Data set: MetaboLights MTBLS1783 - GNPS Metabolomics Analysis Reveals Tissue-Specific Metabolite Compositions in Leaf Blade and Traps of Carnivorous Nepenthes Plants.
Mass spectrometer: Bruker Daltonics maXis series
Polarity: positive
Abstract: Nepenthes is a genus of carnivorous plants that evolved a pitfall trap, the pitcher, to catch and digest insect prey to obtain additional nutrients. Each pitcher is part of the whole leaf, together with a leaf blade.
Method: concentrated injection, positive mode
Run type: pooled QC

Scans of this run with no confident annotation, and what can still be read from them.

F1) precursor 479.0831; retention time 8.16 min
420.079 4
407.289 6
331.081 9 C17H15O7+
318.069 7
317.068 45
309.067 3
305.061 5
304.053 4
303.112 6
303.049 100 C15H11O7+
302.937 5
302.041 12 C15H10O7+•
301.933 4
289.038 6
286.033 4
285.036 5
276.055 4
262.054 8
257.041 4
253.059 3
247.029 4 C5H11O11+
218.060 4
209.080 6 C11H13O4+
159.023 5
153.019 7
147.067 7
131.033 14 C5H7O4+
121.029 8
113.024 8 C5H5O3+
102.059 7
99.049 4
85.027 14 C4H5O2+
73.028 10 C3H5O2+
45.034 7 C2H5O+
Assignment: Tentatively Quercetin-3-O-glucuronide, O=C(O)C1OC(Oc2c(-c3ccc(O)c(O)c3)oc3cc(O)cc(O)c3c2=O)C(O)C(O)C1O or a related isomer (C21H18O13, [M+H]+). A better scan would help confirm this.
Possible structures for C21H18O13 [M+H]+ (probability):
- 0.52 Quercetin-3-O-glucuronide, O=C(O)C1OC(Oc2c(-c3ccc(O)c(O)c3)oc3cc(O)cc(O)c3c2=O)C(O)C(O)C1O
- 0.48 other

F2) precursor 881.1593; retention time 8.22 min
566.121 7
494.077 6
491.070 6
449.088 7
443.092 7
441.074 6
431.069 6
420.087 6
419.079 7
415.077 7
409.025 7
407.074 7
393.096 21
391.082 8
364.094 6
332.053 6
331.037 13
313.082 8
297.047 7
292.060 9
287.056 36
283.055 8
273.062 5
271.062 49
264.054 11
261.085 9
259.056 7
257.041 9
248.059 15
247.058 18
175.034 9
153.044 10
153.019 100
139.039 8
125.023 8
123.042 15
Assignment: Ion formula probably C34H41O25S+. A better scan would help confirm this.

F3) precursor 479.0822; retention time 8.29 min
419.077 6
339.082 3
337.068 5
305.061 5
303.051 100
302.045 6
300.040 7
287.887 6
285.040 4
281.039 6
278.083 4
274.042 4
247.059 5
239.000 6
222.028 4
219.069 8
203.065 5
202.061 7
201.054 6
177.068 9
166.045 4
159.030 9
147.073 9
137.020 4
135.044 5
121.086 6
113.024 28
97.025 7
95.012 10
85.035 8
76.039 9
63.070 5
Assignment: Ion formula C21H19O13+; adduct and structure open.

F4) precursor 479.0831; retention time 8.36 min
419.078 6
415.016 5
393.023 6
358.089 7
325.055 8 C14H13O9+
319.076 8
317.063 13
315.109 11
305.052 8
304.050 5
303.050 100 C15H11O7+
302.033 10
277.998 6
258.055 7
250.068 5
246.059 6
244.996 8
231.036 5
217.126 10
201.057 6
183.044 6 C12H7O2+
159.029 7 C6H7O5+
150.031 12 C8H6O3+•
131.035 10 C5H7O4+
123.045 6
113.027 6
101.021 7
99.008 11 C4H3O3+
73.028 8 C3H5O2+
Assignment: Tentatively Quercetin-3-O-glucuronide, O=C(O)C1OC(Oc2c(-c3ccc(O)c(O)c3)oc3cc(O)cc(O)c3c2=O)C(O)C(O)C1O or a related isomer (C21H18O13, [M+H]+). Class: Flavonoids.
Possible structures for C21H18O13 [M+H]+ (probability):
- 0.22 Quercetin-3-O-glucuronide, O=C(O)C1OC(Oc2c(-c3ccc(O)c(O)c3)oc3cc(O)cc(O)c3c2=O)C(O)C(O)C1O
- 0.78 other

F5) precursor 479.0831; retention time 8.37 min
349.073 4
345.060 8 C17H13O8+
317.067 21
309.076 8 C18H13O5+
305.060 5
304.055 9
303.050 100 C15H11O7+
302.043 19 C15H10O7+•
273.065 7
257.045 8 C14H9O5+
246.057 7
204.000 8
167.033 5
163.043 7
161.061 8
159.026 9
151.078 9
135.041 7
86.031 8
85.030 13
57.034 10 C3H5O+
Assignment: Tentatively Quercetin-3-O-glucuronide, O=C(O)C1OC(Oc2c(-c3ccc(O)c(O)c3)oc3cc(O)cc(O)c3c2=O)C(O)C(O)C1O or a related isomer (C21H18O13, [M+H]+). Class: Flavonoids.
Possible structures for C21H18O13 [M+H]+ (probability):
- 0.14 Quercetin-3-O-glucuronide, O=C(O)C1OC(Oc2c(-c3ccc(O)c(O)c3)oc3cc(O)cc(O)c3c2=O)C(O)C(O)C1O
- 0.86 other

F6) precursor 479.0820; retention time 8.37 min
448.119 8
389.112 9
367.806 5
325.060 6
317.063 21
304.053 14
303.050 100 C15H11O7+
287.191 5
285.048 5
273.034 9
247.056 8
246.061 7
215.031 12
191.040 8
179.043 8
165.022 12
159.025 8
155.907 7
154.850 15
153.026 7
123.113 12
113.022 6
105.031 8
86.030 5
85.029 10
75.044 12 C3H7O2+
71.012 8 C3H3O2+
Assignment: [M+H]+ of C21H18O13; probably Quercetin-3-O-glucuronide, O=C(O)C1OC(Oc2c(-c3ccc(O)c(O)c3)oc3cc(O)cc(O)c3c2=O)C(O)C(O)C1O or a near isomer.
Possible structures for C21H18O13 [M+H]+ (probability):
- 0.26 Quercetin-3-O-glucuronide, O=C(O)C1OC(Oc2c(-c3ccc(O)c(O)c3)oc3cc(O)cc(O)c3c2=O)C(O)C(O)C1O
- 0.74 other

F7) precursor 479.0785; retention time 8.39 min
477.122 7
419.090 7
403.470 6
397.238 6
370.071 5
355.081 7 C19H15O7+
325.007 8
318.073 6
317.067 42
304.056 9
303.050 100 C15H11O7+
302.045 25
275.099 8
273.040 6
271.189 7
256.906 5
246.934 6
246.066 7
205.121 4
189.057 8
187.080 4
187.037 6
165.020 9
163.037 9
159.045 11 C10H7O2+
159.029 12 C6H7O5+
151.074 9 C9H11O2+
139.039 6 C7H7O3+
131.033 13 C5H7O4+
123.042 5
101.025 7
95.011 8
85.028 15 C4H5O2+
Assignment: Tentatively Quercetin-3-O-glucuronide, O=C(O)C1OC(Oc2c(-c3ccc(O)c(O)c3)oc3cc(O)cc(O)c3c2=O)C(O)C(O)C1O or a related isomer (C21H18O13, [M+H]+). Class: Flavonoids. A better scan would help confirm this.
Possible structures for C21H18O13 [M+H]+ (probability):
- 0.10 Quercetin-3-O-glucuronide, O=C(O)C1OC(Oc2c(-c3ccc(O)c(O)c3)oc3cc(O)cc(O)c3c2=O)C(O)C(O)C1O
- 0.90 other

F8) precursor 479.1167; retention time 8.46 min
479.121 20
477.117 5
391.068 8
340.998 8
322.065 8
317.066 100 C16H13O7+
304.055 21
303.049 96 C15H11O7+
303.001 4
302.042 58 C15H10O7+•
301.065 8
301.029 10
292.077 8
275.049 8
274.078 5
274.049 12
262.049 5
260.028 7
205.051 12
197.162 8
190.062 6
177.056 8
160.035 8
151.066 6
137.023 9 C7H5O3+
123.044 13 C7H7O2+
121.022 9
113.022 20
99.009 8
93.032 7
85.028 18 C4H5O2+
Assignment: Ion formula C22H23O12+; adduct and structure open. A better scan would help confirm this.
